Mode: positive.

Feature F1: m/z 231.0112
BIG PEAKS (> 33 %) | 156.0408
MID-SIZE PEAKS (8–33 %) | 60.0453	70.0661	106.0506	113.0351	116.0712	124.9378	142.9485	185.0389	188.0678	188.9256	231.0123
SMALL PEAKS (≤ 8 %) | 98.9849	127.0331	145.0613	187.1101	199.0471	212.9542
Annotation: No annotation. Observed at 0.4 min.

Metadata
Organism or sample type: Mus musculus
Instrument: Q Exactive Plus
Method: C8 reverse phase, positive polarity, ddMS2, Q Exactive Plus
Treatment: influenza A virus infection
Latitude and longitude as deposited: 35.19 N, 97.44 W
Material: lung tissue
Extract: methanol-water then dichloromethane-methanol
Health: influenza
Data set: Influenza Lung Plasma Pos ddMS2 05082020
